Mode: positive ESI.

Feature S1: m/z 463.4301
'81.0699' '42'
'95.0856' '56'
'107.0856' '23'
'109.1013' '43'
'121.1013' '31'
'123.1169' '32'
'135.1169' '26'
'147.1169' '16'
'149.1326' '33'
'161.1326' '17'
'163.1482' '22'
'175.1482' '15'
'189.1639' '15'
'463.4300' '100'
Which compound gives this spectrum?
Tentative formulas, best first: C34H55+ 0.85. If C34H55+: main product ions: 189.1639 C14H21+, 175.1482 C13H19+, 163.1482 C12H19+, 161.1326 C12H17+, 149.1326 C11H17+, 109.1013 C8H13+, 107.0856 C8H11+, 95.0856 C7H11+, 81.0699 C6H9+. Retention time: 7.4 min.

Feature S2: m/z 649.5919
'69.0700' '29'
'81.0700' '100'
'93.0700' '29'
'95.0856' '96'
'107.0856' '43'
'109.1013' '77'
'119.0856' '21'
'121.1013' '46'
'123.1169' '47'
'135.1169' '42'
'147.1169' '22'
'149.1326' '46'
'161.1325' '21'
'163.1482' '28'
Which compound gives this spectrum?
A weak lead: CE 18:2, C45H76O2, [M+H]+. Retention time: 7.4 min.
Fragment ions: 69.0700 C5H9+ | 81.0700 C6H9+ | 93.0700 C7H9+ | 95.0856 C7H11+ | 107.0856 C8H11+ | 109.1013 C8H13+ | 119.0856 C9H11+ | 149.1326 C11H17+ | 161.1325 C12H17+ | 163.1482 C12H19+

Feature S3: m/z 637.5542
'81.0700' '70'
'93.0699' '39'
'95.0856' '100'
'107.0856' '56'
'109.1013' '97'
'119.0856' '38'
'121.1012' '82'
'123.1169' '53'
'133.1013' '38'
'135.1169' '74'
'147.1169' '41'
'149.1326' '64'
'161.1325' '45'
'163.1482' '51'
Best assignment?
Tentative formulas, best first: C43H73O3+ 0.90. If right, neutral C43H72O3, [M+H]+. If C43H73O3+: peaks explained: 163.1482 C12H19+, 161.1325 C12H17+, 149.1326 C11H17+, 119.0856 C9H11+, 109.1013 C8H13+, 107.0856 C8H11+, 95.0856 C7H11+, 93.0699 C7H9+, 81.0700 C6H9+. Retention time: 7.4 min.

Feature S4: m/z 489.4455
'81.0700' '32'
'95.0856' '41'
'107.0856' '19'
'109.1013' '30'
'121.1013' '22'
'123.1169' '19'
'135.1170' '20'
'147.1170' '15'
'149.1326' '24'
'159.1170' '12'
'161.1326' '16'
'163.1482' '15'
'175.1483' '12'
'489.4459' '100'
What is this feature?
Tentative formulas, best first: C36H57+ 0.85. If C36H57+: peaks explained: 175.1483 C13H19+, 163.1482 C12H19+, 161.1326 C12H17+, 159.1170 C12H15+, 149.1326 C11H17+, 109.1013 C8H13+, 107.0856 C8H11+, 95.0856 C7H11+, 81.0700 C6H9+. Retention time: 7.4 min.

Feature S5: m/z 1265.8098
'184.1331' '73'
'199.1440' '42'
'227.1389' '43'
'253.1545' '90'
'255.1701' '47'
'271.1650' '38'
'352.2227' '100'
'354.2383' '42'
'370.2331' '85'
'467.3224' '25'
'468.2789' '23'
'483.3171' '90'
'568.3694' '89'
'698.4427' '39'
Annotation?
Not annotated. Retention time: 7.5 min.

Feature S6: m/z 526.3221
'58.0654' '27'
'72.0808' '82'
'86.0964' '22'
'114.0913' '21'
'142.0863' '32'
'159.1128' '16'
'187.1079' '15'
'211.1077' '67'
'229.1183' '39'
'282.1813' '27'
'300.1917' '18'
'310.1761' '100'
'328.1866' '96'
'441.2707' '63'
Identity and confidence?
By mass alone: 159.1128 C7H15N2O2+, 142.0863 C7H12NO2+, 114.0913 C6H12NO+, 86.0964 C5H12N+, 72.0808 C4H10N+, 58.0654 C3H8N+. Retention time: 7.5 min.

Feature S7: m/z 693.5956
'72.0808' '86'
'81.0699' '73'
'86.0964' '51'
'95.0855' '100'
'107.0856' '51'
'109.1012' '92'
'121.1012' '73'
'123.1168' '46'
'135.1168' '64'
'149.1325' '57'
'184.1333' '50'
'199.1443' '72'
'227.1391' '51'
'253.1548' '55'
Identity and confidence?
Tentative formulas, best first: C42H81N2O3S+ 0.66. If C42H81N2O3S+: fragments: 253.1548 C13H21N2O3+, 227.1391 C11H19N2O3+, 199.1443 C10H19N2O2+, 184.1333 C10H18NO2+, 149.1325 C11H17+, 109.1012 C8H13+, 107.0856 C8H11+, 95.0855 C7H11+, 86.0964 C5H12N+, 81.0699 C6H9+, 72.0808 C4H10N+. Retention time: 7.5 min.

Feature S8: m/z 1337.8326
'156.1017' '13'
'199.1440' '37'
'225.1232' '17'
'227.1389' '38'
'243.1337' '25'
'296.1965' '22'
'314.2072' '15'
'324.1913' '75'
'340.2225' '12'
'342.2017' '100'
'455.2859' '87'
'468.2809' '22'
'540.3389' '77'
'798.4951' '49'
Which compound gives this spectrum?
By mass alone: 156.1017 C8H14NO2+. Retention time: 7.5 min.

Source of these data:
Source: Alternaria
MS platform: Q Exactive
Study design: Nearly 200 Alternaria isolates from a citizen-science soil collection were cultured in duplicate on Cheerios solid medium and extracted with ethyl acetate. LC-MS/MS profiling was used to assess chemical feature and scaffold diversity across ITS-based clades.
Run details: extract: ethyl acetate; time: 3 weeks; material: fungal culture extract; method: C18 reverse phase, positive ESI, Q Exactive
Project: Chemical and Genetic Fungal Diversity
MassIVE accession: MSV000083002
